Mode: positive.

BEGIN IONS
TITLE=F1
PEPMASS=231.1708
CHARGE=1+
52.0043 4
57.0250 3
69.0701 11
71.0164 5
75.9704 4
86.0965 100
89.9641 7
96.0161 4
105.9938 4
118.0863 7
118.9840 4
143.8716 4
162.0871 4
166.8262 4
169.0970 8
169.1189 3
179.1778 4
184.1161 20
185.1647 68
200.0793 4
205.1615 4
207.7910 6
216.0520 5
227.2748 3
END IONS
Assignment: Losses from the precursor: CH2O2 to 185.1647. Fragments: 185.1647 C10H21N2O+, 86.0965 C5H12N+. C11H23N2O3+; most likely C11H22N2O3 as [M+H]+. No structure assigned. Likely class: Carboxylic acids and derivatives. (p = 0.89). Observed at 2.6 min.
Structure candidates for C11H22N2O3 [M+H]+, most likely first: H-Ile-Val-OH, CCC(C)C(N)C(=O)NC(C(=O)O)C(C)C (0.18) | Leucylvaline, CC(C)CC(N)C(=O)NC(C(=O)O)C(C)C (0.05) | CCCCNCC(=O)NC(C(=O)O)C(C)C (0.03) | something else (0.74)

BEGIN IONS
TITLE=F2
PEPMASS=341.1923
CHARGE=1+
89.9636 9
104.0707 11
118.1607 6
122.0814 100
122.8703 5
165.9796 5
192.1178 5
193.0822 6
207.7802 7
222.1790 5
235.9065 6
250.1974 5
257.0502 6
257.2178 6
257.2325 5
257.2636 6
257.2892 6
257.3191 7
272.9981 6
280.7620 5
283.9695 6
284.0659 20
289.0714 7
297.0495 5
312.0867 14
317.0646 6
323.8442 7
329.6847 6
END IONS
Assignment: Low-mass fragments fit 122.0814 C4H12NO3+, 104.0707 C4H10NO2+. No confident formula. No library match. Observed at 2.2 min.

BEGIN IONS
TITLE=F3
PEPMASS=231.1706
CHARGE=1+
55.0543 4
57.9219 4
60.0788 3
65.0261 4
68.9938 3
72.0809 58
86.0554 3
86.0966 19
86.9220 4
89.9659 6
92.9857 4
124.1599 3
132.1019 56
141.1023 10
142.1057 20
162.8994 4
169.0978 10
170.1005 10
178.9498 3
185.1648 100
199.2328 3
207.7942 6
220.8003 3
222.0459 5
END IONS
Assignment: Losses from the precursor: CH2O2 to 185.1648. Fragments: 185.1648 C10H21N2O+, 169.0978 C8H13N2O2+, 141.1023 C7H13N2O+, 132.1019 C6H14NO2+, 86.0966 C5H12N+, 72.0809 C4H10N+. C11H23N2O3+; most likely C11H22N2O3 as [M+H]+. No structure assigned. Likely class: Carboxylic acids and derivatives. (p = 0.85). Observed at 3.9 min.
Structure candidates for C11H22N2O3 [M+H]+, most likely first: Valylleucine, CC(C)CC(NC(=O)C(N)C(C)C)C(=O)O (0.31) | something else (0.69)

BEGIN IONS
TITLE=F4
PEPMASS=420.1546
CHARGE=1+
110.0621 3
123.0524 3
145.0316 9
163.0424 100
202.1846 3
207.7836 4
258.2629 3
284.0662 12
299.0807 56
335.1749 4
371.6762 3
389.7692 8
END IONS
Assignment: Tentative formulas, best first: C16H27N3O8P+ (score 0.11, explains 51%). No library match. Observed at 3.3 min.

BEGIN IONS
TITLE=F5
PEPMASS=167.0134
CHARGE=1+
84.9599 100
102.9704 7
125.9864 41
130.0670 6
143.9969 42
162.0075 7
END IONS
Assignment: Likely inorganic or metal-containing ion. (p = 0.80). Observed at 2.9 min.

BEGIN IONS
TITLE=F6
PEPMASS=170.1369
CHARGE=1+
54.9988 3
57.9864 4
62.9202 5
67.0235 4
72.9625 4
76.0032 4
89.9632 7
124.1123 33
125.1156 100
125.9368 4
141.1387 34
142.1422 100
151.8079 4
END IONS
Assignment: Losses from the precursor: CO to 142.1422, CH3NO to 125.1156. Tentative composition C9H17N2O+. What was isolated is the M+1 isotope of that ion. Observed at 4.3 min.

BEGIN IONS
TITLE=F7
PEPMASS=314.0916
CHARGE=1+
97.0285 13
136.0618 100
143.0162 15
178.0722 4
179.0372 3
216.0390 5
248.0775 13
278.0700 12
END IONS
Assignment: Losses from the precursor: 2 H2O to 278.0700. Fragment formulas: 248.0775 C10H10N5O3+, 143.0162 C6H7O2S+, 136.0618 C5H6N5+. C11H16N5O4S+; most likely C11H15N5O4S as [M+H]+. No structure assigned. Likely class: 5'-deoxyribonucleosides. (p = 0.95). Observed at 1.2 min.
Structure candidates for C11H15N5O4S [M+H]+, most likely first: 5'-Deoxy-5'-(methylsulfinyl)adenosine, C[S+]([O-])CC1OC(n2cnc3c(N)ncnc32)C(O)C1O (0.30) | something else (0.70)

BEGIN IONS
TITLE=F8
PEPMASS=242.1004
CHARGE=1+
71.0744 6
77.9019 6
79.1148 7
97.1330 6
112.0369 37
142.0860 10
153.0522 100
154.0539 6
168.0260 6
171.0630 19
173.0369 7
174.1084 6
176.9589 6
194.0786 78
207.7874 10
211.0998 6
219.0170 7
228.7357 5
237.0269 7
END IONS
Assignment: [M+Na]+ of C9H17NO5; best candidate, uncertain: pantothenic acid, CC(C)(CO)C(O)C(=O)NCCC(=O)O. Another ion of the same compound would help confirm this. (p = 0.54). Observed at 2.2 min.

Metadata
Organism or sample type: Pseudomonas
This injection: strain: KRD205
Dataset: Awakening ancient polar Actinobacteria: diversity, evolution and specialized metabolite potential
